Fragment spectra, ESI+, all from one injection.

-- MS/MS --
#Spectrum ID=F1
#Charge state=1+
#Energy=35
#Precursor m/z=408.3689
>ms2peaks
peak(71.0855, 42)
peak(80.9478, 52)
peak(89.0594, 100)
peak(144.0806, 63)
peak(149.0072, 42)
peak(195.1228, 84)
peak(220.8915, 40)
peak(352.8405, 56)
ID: Tentative composition C22H50NO5+. Observed at 183 s.

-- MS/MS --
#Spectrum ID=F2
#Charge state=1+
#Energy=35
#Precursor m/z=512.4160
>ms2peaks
peak(71.0855, 11) [C5H11+]
peak(73.0283, 21) [C3H5O2+]
peak(73.9395, 10)
peak(89.0596, 100) [C4H9O2+]
peak(90.0628, 17)
peak(133.0857, 61)
peak(177.1119, 24) [C8H17O4+]
peak(199.1246, 12)
peak(268.7946, 11)
peak(328.2032, 11)
peak(430.9862, 11)
ID: [M+NH4]+ of C26H54O8; a weak lead is Dodecylheptaglycol, CCCCCCCCCCCCOCCOCCOCCOCCOCCOCCOCCO or something close to it. Observed at 183 s.
Chance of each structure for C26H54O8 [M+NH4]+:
Dodecylheptaglycol, CCCCCCCCCCCCOCCOCCOCCOCCOCCOCCOCCO: 0.36
something else: 0.64

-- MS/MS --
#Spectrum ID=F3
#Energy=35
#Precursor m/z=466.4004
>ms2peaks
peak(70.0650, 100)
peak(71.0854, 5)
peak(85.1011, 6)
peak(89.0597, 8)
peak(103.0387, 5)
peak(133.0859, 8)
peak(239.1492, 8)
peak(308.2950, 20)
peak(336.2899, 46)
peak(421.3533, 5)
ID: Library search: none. Candidate ion formulas, none certain: C27H52N3O3+ (87% of fragment height). If right, neutral C27H51N3O3, [M+H]+. Assuming C27H52N3O3+: fragments: 336.2899 C21H38NO2+, 308.2950 C20H38NO+, 103.0387 C4H7O3+, 85.1011 C6H13+, 71.0854 C5H11+, 70.0650 C4H8N+. The spectrum may be mixed. Observed at 184 s.

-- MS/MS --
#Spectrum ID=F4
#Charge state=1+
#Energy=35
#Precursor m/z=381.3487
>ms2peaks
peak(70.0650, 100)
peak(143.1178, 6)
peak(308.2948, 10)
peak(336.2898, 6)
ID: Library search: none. Candidate ion formulas, none certain: C23H45N2O2+ (73% of fragment height). If right, neutral C23H44N2O2, [M+H]+. Assuming C23H45N2O2+: fragments: 336.2898 C21H38NO2+, 308.2948 C20H38NO+, 143.1178 C7H15N2O+, 70.0650 C4H8N+. Observed at 184 s.

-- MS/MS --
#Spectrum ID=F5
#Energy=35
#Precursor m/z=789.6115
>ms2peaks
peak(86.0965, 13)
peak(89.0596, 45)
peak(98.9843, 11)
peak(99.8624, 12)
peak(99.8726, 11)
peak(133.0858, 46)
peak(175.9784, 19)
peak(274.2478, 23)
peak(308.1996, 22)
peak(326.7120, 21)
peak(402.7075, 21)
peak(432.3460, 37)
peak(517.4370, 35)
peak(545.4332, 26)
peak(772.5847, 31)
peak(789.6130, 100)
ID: Tentative composition C40H86NO13+. What was isolated is the M+1 isotope of that ion. Observed at 186 s.

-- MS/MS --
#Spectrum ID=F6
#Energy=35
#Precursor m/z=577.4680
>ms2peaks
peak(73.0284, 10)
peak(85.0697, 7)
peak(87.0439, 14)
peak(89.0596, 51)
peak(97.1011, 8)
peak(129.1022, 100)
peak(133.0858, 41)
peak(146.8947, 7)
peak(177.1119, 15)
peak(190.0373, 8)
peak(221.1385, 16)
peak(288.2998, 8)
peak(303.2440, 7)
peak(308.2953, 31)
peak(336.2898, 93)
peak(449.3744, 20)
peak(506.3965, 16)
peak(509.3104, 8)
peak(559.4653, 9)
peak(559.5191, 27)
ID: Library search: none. No formula scored well. Fragments with one fitting formula: 129.1022 C6H13N2O+, 97.1011 C7H13+, 89.0596 C4H9O2+, 87.0439 C4H7O2+, 73.0284 C3H5O2+. The spectrum may be mixed. Observed at 189 s.

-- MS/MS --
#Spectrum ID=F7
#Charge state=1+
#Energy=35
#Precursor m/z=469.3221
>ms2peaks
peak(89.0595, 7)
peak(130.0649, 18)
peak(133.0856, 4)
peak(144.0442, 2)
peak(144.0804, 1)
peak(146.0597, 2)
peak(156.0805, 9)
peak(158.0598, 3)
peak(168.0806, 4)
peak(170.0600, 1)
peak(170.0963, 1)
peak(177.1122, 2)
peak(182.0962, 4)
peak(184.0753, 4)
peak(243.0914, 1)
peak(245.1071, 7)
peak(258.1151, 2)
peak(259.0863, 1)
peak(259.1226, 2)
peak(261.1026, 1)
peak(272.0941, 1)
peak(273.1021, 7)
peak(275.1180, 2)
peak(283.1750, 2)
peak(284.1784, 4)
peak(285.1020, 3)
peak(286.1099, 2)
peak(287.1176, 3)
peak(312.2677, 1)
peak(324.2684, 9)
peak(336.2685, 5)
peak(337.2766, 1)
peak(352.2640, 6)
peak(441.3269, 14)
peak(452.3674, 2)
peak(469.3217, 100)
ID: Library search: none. No formula scored well. Neutral losses: CO to 441.3269. Fragments with one fitting formula: 170.0963 C12H12N+, 156.0805 C11H10N+, 144.0804 C10H10N+, 130.0649 C9H8N+, 89.0595 C4H9O2+. Observed at 191 s.

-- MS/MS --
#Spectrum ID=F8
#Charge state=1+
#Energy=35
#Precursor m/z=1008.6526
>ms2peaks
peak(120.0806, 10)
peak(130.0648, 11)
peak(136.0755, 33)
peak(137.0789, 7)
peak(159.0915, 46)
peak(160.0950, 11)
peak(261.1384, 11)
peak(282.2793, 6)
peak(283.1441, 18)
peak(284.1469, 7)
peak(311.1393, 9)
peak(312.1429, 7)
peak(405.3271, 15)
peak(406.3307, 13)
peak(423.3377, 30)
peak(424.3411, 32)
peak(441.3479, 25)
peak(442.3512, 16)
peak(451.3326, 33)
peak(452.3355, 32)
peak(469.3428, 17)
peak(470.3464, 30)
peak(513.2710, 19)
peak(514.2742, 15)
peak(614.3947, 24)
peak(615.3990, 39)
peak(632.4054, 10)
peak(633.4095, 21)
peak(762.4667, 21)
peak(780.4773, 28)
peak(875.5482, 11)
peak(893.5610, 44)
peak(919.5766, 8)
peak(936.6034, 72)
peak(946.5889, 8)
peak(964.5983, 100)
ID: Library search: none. No formula scored well. Fragments with one fitting formula: 159.0915 C10H11N2+, 136.0755 C8H10NO+, 130.0648 C9H8N+, 120.0806 C8H10N+. Observed at 194 s.

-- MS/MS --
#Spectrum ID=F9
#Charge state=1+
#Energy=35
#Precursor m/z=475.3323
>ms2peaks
peak(237.1023, 9) [C15H13N2O+]
peak(447.3375, 100) [C30H43N2O+ loss of CO]
peak(475.3322, 93) [C31H43N2O2+ (precursor)]
ID: Tentative composition C31H43N2O2+. Observed at 194 s.

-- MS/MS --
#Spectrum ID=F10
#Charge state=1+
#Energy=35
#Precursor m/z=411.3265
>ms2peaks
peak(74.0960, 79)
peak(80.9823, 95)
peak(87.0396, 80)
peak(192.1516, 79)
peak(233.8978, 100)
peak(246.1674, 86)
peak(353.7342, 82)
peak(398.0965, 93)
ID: Composition C28H43O2+; not identified further. A better scan would help confirm this. Much of the strong signal is not assigned to this ion. Observed at 196 s.

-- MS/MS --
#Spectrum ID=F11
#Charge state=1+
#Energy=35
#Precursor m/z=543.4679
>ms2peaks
peak(73.0284, 1)
peak(89.0595, 1)
peak(105.0696, 4) [C8H9+]
peak(113.0925, 1)
peak(408.2784, 1)
peak(434.8818, 1)
peak(439.4051, 2) [C30H51N2+]
peak(500.1623, 1)
peak(543.4668, 100) [C38H59N2+ (precursor)]
ID: Tentative composition C38H59N2+. A better scan would help confirm this. Observed at 196 s.
Chance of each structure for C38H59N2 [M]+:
2-benzyl-1-decyl-3-nonyl-4-(2-phenylpropyl)imidazol-1-ium, CCCCCCCCCC[n+]1cc(CC(C)c2ccccc2)n(CCCCCCCCC)c1Cc1ccccc1: 0.07
2-benzyl-3-octyl-4-(2-phenylpropyl)-1-undecylimidazol-1-ium, CCCCCCCCCCC[n+]1cc(CC(C)c2ccccc2)n(CCCCCCCC)c1Cc1ccccc1: 0.03
something else: 0.90

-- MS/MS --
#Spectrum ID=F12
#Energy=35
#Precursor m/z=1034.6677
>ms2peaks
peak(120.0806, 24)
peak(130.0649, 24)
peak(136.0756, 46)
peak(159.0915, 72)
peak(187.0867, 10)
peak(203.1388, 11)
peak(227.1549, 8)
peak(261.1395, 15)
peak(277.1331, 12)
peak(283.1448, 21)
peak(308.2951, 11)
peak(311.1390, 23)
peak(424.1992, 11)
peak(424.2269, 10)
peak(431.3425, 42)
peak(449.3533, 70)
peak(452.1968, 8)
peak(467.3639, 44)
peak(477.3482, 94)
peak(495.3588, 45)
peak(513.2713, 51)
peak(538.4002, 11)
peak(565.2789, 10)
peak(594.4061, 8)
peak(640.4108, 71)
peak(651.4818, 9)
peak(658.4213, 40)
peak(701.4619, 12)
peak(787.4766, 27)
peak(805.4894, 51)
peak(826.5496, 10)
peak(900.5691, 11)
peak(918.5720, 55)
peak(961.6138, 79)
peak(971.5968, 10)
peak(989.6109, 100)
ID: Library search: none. No formula scored well. Neutral losses: C2H7N to 989.6109. Fragments with one fitting formula: 159.0915 C10H11N2+, 136.0756 C8H10NO+, 130.0649 C9H8N+, 120.0806 C8H10N+. Observed at 197 s.

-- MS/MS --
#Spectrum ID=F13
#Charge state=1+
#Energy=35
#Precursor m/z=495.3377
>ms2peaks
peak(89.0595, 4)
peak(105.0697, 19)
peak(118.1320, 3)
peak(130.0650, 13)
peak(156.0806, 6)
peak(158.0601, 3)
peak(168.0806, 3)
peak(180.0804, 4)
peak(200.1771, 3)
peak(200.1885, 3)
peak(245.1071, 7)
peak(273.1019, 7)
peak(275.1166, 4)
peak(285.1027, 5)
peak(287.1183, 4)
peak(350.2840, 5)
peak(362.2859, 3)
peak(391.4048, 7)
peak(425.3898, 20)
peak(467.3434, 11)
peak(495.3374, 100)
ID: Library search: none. No formula scored well. Neutral losses: CO to 467.3434. Fragments with one fitting formula: 156.0806 C11H10N+, 130.0650 C9H8N+, 105.0697 C8H9+, 89.0595 C4H9O2+. Observed at 197 s.

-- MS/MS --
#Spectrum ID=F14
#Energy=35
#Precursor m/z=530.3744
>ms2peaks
peak(130.0651, 6) [C9H8N+]
peak(170.0601, 7) [C11H8NO+]
peak(261.1024, 24) [C17H13N2O+]
peak(285.1025, 5) [C19H13N2O+]
peak(324.2688, 14) [C23H34N+]
peak(352.2642, 47) [C24H34NO+]
peak(467.3062, 27) [C32H39N2O+ loss of C2H9NO]
peak(485.3169, 100) [C32H41N2O2+ loss of C2H7N]
ID: Tentative composition C34H48N3O2+. Observed at 199 s.

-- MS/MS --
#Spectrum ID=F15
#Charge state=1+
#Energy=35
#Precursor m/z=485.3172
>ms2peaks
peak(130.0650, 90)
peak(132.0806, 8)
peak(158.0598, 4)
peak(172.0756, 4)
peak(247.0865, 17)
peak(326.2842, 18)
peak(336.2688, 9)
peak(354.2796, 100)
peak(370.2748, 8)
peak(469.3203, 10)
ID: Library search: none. Candidate ion formulas, none certain: C32H41N2O2+ (98% of fragment height). Fragments with one fitting formula: 132.0806 C9H10N+, 130.0650 C9H8N+. Observed at 199 s.

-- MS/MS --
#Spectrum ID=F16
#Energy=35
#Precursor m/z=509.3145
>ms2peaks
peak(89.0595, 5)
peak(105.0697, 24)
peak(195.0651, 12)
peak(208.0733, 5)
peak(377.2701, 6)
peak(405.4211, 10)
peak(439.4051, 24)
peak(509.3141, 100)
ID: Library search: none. No formula scored well. Fragments with one fitting formula: 105.0697 C8H9+, 89.0595 C4H9O2+. The spectrum may be mixed. Observed at 202 s.

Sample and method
Organism or sample type: Homo sapiens
Mass spectrometer: Obitrap ID-X Tribrid
Sample metadata: material: tibial bone; time: 834 days post-mortem; method: reversed-phase C18, positive ESI, lipidomics; clinical group: deceased body donor; decomposition stage: Skeletonised
Project: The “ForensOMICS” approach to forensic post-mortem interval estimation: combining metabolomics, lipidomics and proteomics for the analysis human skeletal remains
